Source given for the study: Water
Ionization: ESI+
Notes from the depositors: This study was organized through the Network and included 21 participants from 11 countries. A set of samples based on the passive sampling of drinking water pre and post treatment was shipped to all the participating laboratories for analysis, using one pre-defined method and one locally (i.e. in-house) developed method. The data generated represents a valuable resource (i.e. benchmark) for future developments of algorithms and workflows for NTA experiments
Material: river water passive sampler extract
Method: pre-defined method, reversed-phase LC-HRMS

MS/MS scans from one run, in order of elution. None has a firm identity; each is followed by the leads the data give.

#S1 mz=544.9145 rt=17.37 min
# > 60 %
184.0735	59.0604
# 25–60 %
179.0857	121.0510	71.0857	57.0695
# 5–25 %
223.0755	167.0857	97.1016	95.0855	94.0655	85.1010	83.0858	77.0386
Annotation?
Low-mass fragments fit 97.1016 C7H13+, 95.0855 C7H11+, 94.0655 C6H8N+, 85.1010 C6H13+, 83.0858 C6H11+, 77.0386 C6H5+, 71.0857 C5H11+, 59.0604 C2H7N2+, 57.0695 C4H9+.

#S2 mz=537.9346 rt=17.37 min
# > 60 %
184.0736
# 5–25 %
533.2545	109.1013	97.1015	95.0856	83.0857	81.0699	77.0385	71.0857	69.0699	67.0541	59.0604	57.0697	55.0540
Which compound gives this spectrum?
Low-mass fragments fit 109.1013 C8H13+, 97.1015 C7H13+, 95.0856 C7H11+, 83.0857 C6H11+, 81.0699 C6H9+, 77.0385 C6H5+, 71.0857 C5H11+, 69.0699 C5H9+, 67.0541 C5H7+, 59.0604 C2H7N2+, 57.0697 C4H9+, 55.0540 C4H7+.

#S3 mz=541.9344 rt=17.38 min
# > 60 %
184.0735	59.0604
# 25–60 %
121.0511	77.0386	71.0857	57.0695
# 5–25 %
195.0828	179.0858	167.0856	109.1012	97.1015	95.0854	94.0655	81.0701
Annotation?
Low-mass fragments fit 109.1012 C8H13+, 97.1015 C7H13+, 95.0854 C7H11+, 94.0655 C6H8N+, 81.0701 C6H9+, 77.0386 C6H5+, 71.0857 C5H11+, 59.0604 C2H7N2+, 57.0695 C4H9+.

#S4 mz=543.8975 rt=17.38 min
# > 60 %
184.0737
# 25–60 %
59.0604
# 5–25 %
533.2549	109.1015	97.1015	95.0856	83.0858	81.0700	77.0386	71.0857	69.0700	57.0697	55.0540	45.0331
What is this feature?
Low-mass fragments fit 109.1015 C8H13+, 97.1015 C7H13+, 95.0856 C7H11+, 83.0858 C6H11+, 81.0700 C6H9+, 77.0386 C6H5+, 71.0857 C5H11+, 69.0700 C5H9+, 59.0604 C2H7N2+, 57.0697 C4H9+, 55.0540 C4H7+, 45.0331 C2H5O+.

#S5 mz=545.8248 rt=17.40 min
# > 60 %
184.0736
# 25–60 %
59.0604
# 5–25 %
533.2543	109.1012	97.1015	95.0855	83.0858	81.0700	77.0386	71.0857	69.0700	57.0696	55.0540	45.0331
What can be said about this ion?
Low-mass fragments fit 109.1012 C8H13+, 97.1015 C7H13+, 95.0855 C7H11+, 83.0858 C6H11+, 81.0700 C6H9+, 77.0386 C6H5+, 71.0857 C5H11+, 69.0700 C5H9+, 59.0604 C2H7N2+, 57.0696 C4H9+, 55.0540 C4H7+, 45.0331 C2H5O+.

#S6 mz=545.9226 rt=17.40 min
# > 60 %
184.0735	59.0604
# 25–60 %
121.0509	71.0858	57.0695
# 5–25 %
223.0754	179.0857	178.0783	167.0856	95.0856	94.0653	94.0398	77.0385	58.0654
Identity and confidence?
Low-mass fragments fit 95.0856 C7H11+, 94.0653 C6H8N+, 94.0398 C4H4N3+, 77.0385 C6H5+, 71.0858 C5H11+, 59.0604 C2H7N2+, 58.0654 C3H8N+, 57.0695 C4H9+.

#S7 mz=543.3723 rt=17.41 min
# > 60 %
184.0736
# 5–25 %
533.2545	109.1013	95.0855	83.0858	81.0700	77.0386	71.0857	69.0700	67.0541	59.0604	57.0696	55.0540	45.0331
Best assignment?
Low-mass fragments fit 109.1013 C8H13+, 95.0855 C7H11+, 83.0858 C6H11+, 81.0700 C6H9+, 77.0386 C6H5+, 71.0857 C5H11+, 69.0700 C5H9+, 67.0541 C5H7+, 59.0604 C2H7N2+, 57.0696 C4H9+, 55.0540 C4H7+, 45.0331 C2H5O+.

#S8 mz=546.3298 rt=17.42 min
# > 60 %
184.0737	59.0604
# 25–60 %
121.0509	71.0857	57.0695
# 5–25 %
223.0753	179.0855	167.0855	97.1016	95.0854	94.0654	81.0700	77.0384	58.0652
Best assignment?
Low-mass fragments fit 97.1016 C7H13+, 95.0854 C7H11+, 94.0654 C6H8N+, 81.0700 C6H9+, 77.0384 C6H5+, 71.0857 C5H11+, 59.0604 C2H7N2+, 58.0652 C3H8N+, 57.0695 C4H9+.

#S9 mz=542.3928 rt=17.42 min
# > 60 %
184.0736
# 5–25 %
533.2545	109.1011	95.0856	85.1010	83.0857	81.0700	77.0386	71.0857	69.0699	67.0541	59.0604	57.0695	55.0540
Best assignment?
Low-mass fragments fit 109.1011 C8H13+, 95.0856 C7H11+, 85.1010 C6H13+, 83.0857 C6H11+, 81.0700 C6H9+, 77.0386 C6H5+, 71.0857 C5H11+, 69.0699 C5H9+, 67.0541 C5H7+, 59.0604 C2H7N2+, 57.0695 C4H9+, 55.0540 C4H7+.

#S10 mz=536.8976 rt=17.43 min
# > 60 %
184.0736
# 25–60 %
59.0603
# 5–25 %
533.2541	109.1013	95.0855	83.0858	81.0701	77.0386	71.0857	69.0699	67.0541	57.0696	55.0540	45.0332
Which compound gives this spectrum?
Low-mass fragments fit 109.1013 C8H13+, 95.0855 C7H11+, 83.0858 C6H11+, 81.0701 C6H9+, 77.0386 C6H5+, 71.0857 C5H11+, 69.0699 C5H9+, 67.0541 C5H7+, 59.0603 C2H7N2+, 57.0696 C4H9+, 55.0540 C4H7+, 45.0332 C2H5O+.

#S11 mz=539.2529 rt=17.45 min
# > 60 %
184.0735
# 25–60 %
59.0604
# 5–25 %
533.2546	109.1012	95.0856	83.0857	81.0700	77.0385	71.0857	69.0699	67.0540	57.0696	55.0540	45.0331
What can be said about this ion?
Ranked ion formulas (unconfirmed): C33H35N2O5+ (92% of fragment height). Low-mass fragments fit 109.1012 C8H13+, 95.0856 C7H11+, 83.0857 C6H11+, 81.0700 C6H9+, 77.0385 C6H5+, 71.0857 C5H11+, 69.0699 C5H9+, 67.0540 C5H7+, 59.0604 C2H7N2+, 57.0696 C4H9+, 55.0540 C4H7+, 45.0331 C2H5O+.

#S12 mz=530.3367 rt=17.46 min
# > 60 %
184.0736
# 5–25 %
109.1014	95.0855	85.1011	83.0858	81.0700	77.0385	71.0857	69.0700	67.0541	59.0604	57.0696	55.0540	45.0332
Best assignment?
Low-mass fragments fit 109.1014 C8H13+, 95.0855 C7H11+, 85.1011 C6H13+, 83.0858 C6H11+, 81.0700 C6H9+, 77.0385 C6H5+, 71.0857 C5H11+, 69.0700 C5H9+, 67.0541 C5H7+, 59.0604 C2H7N2+, 57.0696 C4H9+, 55.0540 C4H7+, 45.0332 C2H5O+.

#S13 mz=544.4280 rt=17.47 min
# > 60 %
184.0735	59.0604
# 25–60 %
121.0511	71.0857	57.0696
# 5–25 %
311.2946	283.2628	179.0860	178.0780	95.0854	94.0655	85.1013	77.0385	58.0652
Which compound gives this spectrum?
Low-mass fragments fit 95.0854 C7H11+, 94.0655 C6H8N+, 85.1013 C6H13+, 77.0385 C6H5+, 71.0857 C5H11+, 59.0604 C2H7N2+, 58.0652 C3H8N+, 57.0696 C4H9+.

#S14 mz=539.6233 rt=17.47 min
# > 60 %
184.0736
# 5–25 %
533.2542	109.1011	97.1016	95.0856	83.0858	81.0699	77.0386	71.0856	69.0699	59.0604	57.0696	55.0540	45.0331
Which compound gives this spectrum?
Low-mass fragments fit 109.1011 C8H13+, 97.1016 C7H13+, 95.0856 C7H11+, 83.0858 C6H11+, 81.0699 C6H9+, 77.0386 C6H5+, 71.0856 C5H11+, 69.0699 C5H9+, 59.0604 C2H7N2+, 57.0696 C4H9+, 55.0540 C4H7+, 45.0331 C2H5O+.

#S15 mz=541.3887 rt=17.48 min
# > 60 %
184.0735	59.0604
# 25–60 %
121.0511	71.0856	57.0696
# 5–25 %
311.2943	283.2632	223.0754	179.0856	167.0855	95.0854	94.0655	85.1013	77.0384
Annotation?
Low-mass fragments fit 95.0854 C7H11+, 94.0655 C6H8N+, 85.1013 C6H13+, 77.0384 C6H5+, 71.0856 C5H11+, 59.0604 C2H7N2+, 57.0696 C4H9+.

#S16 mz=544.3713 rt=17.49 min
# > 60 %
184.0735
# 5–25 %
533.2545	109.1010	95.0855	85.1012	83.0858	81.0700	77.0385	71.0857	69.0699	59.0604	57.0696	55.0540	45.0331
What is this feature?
Low-mass fragments fit 109.1010 C8H13+, 95.0855 C7H11+, 85.1012 C6H13+, 83.0858 C6H11+, 81.0700 C6H9+, 77.0385 C6H5+, 71.0857 C5H11+, 69.0699 C5H9+, 59.0604 C2H7N2+, 57.0696 C4H9+, 55.0540 C4H7+, 45.0331 C2H5O+.

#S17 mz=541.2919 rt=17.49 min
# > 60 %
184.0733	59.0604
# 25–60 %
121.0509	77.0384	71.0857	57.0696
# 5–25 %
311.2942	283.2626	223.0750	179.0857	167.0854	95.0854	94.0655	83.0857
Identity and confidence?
Low-mass fragments fit 95.0854 C7H11+, 94.0655 C6H8N+, 83.0857 C6H11+, 77.0384 C6H5+, 71.0857 C5H11+, 59.0604 C2H7N2+, 57.0696 C4H9+.

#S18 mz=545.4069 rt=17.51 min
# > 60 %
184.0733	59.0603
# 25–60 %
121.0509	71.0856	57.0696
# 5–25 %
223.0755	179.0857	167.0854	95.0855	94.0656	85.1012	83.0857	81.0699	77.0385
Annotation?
Low-mass fragments fit 95.0855 C7H11+, 94.0656 C6H8N+, 85.1012 C6H13+, 83.0857 C6H11+, 81.0699 C6H9+, 77.0385 C6H5+, 71.0856 C5H11+, 59.0603 C2H7N2+, 57.0696 C4H9+.

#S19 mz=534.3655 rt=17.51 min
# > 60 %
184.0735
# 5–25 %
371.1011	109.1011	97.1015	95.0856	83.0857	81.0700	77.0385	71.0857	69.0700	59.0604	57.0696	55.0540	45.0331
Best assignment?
Low-mass fragments fit 109.1011 C8H13+, 97.1015 C7H13+, 95.0856 C7H11+, 83.0857 C6H11+, 81.0700 C6H9+, 77.0385 C6H5+, 71.0857 C5H11+, 69.0700 C5H9+, 59.0604 C2H7N2+, 57.0696 C4H9+, 55.0540 C4H7+, 45.0331 C2H5O+.

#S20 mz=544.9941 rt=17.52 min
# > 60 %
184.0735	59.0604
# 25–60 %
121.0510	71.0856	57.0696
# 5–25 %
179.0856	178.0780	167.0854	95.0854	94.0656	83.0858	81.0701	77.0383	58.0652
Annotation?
Low-mass fragments fit 95.0854 C7H11+, 94.0656 C6H8N+, 83.0858 C6H11+, 81.0701 C6H9+, 77.0383 C6H5+, 71.0856 C5H11+, 59.0604 C2H7N2+, 58.0652 C3H8N+, 57.0696 C4H9+.

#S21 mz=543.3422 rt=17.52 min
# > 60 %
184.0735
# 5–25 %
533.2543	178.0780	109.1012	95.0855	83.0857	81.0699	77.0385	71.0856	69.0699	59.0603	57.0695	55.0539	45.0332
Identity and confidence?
Ranked ion formulas (unconfirmed): C31H47N2O6+ (92% of fragment height). Under C31H47N2O6+: main product ions: 109.1012 C8H13+, 95.0855 C7H11+, 83.0857 C6H11+, 81.0699 C6H9+, 77.0385 C6H5+, 71.0856 C5H11+, 69.0699 C5H9+, 59.0603 C2H7N2+, 57.0695 C4H9+, 55.0539 C4H7+, 45.0332 C2H5O+.

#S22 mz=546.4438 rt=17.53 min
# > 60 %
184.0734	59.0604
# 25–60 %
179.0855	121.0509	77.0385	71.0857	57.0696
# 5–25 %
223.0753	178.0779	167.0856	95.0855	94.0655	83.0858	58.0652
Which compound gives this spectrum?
Low-mass fragments fit 95.0855 C7H11+, 94.0655 C6H8N+, 83.0858 C6H11+, 77.0385 C6H5+, 71.0857 C5H11+, 59.0604 C2H7N2+, 58.0652 C3H8N+, 57.0696 C4H9+.

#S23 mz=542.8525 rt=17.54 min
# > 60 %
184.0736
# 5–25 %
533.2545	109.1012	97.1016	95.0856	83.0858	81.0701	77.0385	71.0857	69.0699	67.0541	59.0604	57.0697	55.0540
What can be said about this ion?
Low-mass fragments fit 109.1012 C8H13+, 97.1016 C7H13+, 95.0856 C7H11+, 83.0858 C6H11+, 81.0701 C6H9+, 77.0385 C6H5+, 71.0857 C5H11+, 69.0699 C5H9+, 67.0541 C5H7+, 59.0604 C2H7N2+, 57.0697 C4H9+, 55.0540 C4H7+.

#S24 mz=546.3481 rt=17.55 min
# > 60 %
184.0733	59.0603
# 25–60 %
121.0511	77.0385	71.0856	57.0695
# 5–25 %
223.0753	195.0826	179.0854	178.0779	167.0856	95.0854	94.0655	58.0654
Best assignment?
Low-mass fragments fit 95.0854 C7H11+, 94.0655 C6H8N+, 77.0385 C6H5+, 71.0856 C5H11+, 59.0603 C2H7N2+, 58.0654 C3H8N+, 57.0695 C4H9+.

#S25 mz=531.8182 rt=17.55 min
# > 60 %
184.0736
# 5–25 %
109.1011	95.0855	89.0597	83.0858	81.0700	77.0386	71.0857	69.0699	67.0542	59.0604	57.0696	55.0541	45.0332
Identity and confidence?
Low-mass fragments fit 109.1011 C8H13+, 95.0855 C7H11+, 89.0597 C4H9O2+, 83.0858 C6H11+, 81.0700 C6H9+, 77.0386 C6H5+, 71.0857 C5H11+, 69.0699 C5H9+, 67.0542 C5H7+, 59.0604 C2H7N2+, 57.0696 C4H9+, 55.0541 C4H7+, 45.0332 C2H5O+.

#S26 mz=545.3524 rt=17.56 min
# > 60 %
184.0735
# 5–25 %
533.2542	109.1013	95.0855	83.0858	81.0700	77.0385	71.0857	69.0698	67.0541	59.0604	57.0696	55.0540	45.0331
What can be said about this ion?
Low-mass fragments fit 109.1013 C8H13+, 95.0855 C7H11+, 83.0858 C6H11+, 81.0700 C6H9+, 77.0385 C6H5+, 71.0857 C5H11+, 69.0698 C5H9+, 67.0541 C5H7+, 59.0604 C2H7N2+, 57.0696 C4H9+, 55.0540 C4H7+, 45.0331 C2H5O+.

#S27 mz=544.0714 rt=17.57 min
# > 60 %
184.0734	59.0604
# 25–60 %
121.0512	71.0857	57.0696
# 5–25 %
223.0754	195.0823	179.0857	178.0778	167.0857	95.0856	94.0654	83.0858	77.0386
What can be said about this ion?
Low-mass fragments fit 95.0856 C7H11+, 94.0654 C6H8N+, 83.0858 C6H11+, 77.0386 C6H5+, 71.0857 C5H11+, 59.0604 C2H7N2+, 57.0696 C4H9+.

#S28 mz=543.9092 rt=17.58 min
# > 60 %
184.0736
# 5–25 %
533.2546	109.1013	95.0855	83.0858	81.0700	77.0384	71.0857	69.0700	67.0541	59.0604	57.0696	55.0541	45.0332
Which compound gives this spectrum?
Low-mass fragments fit 109.1013 C8H13+, 95.0855 C7H11+, 83.0858 C6H11+, 81.0700 C6H9+, 77.0384 C6H5+, 71.0857 C5H11+, 69.0700 C5H9+, 67.0541 C5H7+, 59.0604 C2H7N2+, 57.0696 C4H9+, 55.0541 C4H7+, 45.0332 C2H5O+.

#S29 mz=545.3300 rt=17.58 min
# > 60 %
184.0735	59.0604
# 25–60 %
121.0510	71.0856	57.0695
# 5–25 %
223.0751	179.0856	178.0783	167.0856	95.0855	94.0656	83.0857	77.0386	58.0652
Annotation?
Low-mass fragments fit 95.0855 C7H11+, 94.0656 C6H8N+, 83.0857 C6H11+, 77.0386 C6H5+, 71.0856 C5H11+, 59.0604 C2H7N2+, 58.0652 C3H8N+, 57.0695 C4H9+.
